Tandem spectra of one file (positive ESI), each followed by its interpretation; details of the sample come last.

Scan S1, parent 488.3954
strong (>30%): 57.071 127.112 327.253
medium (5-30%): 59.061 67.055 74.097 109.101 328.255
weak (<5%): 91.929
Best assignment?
Best ion formula, uncertain: C27H54NO6+. Retention time: 10.6 min.
Assigned peaks: m/z 57.071 C4H9+ | m/z 67.055 C5H7+ | m/z 109.101 C8H13+ | m/z 127.112 C8H15O+ | m/z 327.253 C19H35O4+ (loss of C8H19NO2)

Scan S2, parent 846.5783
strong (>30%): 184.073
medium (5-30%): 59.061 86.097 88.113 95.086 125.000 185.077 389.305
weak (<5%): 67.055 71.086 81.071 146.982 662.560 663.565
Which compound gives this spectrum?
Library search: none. No confident formula. By mass alone: 95.086 C7H11+, 88.113 C5H14N+, 86.097 C5H12N+, 59.061 C2H7N2+. Retention time: 10.6 min.

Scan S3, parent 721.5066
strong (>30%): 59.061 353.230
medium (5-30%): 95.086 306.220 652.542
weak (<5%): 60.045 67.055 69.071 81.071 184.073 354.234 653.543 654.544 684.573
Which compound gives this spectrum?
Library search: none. No confident formula. By mass alone: 95.086 C7H11+, 59.061 C2H7N2+. Retention time: 10.7 min.

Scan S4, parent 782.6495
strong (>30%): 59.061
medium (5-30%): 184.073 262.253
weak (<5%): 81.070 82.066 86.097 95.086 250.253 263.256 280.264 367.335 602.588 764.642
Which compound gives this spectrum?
Composition C46H88NO8+; not identified further. Some main peaks are unassigned, so the spectrum may be mixed. Retention time: 10.7 min.

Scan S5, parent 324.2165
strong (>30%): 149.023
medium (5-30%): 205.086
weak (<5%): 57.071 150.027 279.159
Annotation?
[M+NH4]+ of C18H26O4; a weak lead is 2-O-(3-methylbutyl) 1-O-pentyl benzene-1,2-dicarboxylate, CCCCCOC(=O)c1ccccc1C(=O)OCCC(C)C or something close to it. Class: Benzene and substituted derivatives. Retention time: 10.7 min.
Assigned peaks: m/z 149.023 C8H5O3+ (loss of C10H25NO)

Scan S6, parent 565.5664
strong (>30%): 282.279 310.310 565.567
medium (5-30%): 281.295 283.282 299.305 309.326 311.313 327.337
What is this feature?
Likely N-[2-(hexadecanoylamino)ethyl]octadecanamide, CCCCCCCCCCCCCCCCCC(=O)NCCNC(=O)CCCCCCCCCCCCCCC or a close isomer (C36H72N2O2, [M+H]+). Retention time: 10.7 min.
Assigned peaks: m/z 281.295 C18H37N2+ | m/z 282.279 C18H36NO+ | m/z 299.305 C18H39N2O+ | m/z 309.326 C20H41N2+ | m/z 310.310 C20H40NO+ | m/z 327.337 C20H43N2O+ | m/z 565.567 C36H73N2O2+ (precursor)
Possible structures for C36H72N2O2 [M+H]+ (probability): 0.73 N-[2-(hexadecanoylamino)ethyl]octadecanamide, CCCCCCCCCCCCCCCCCC(=O)NCCNC(=O)CCCCCCCCCCCCCCC | 0.27 other

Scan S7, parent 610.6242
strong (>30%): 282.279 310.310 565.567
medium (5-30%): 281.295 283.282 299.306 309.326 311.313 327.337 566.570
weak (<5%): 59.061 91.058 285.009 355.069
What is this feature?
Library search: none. Tentative formulas, best first: C38H80N3O2+ (score 0.76, explains 73%). If right, neutral C38H79N3O2, [M+H]+. Assuming C38H80N3O2+: peaks explained: 565.567 C36H73N2O2+, 327.337 C20H43N2O+, 310.310 C20H40NO+, 309.326 C20H41N2+, 299.306 C18H39N2O+, 282.279 C18H36NO+, 281.295 C18H37N2+, 59.061 C2H7N2+. Mass differences fit C2H7N to 565.567. Retention time: 10.7 min.

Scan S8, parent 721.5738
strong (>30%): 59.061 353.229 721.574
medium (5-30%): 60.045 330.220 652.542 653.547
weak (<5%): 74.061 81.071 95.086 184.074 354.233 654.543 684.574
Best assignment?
Best ion formula, uncertain: C47H77O5+. Another ion of the same compound would help confirm this. Some main peaks are unassigned, so the spectrum may be mixed. Retention time: 10.7 min.

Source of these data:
Species: Homo sapiens
Sample: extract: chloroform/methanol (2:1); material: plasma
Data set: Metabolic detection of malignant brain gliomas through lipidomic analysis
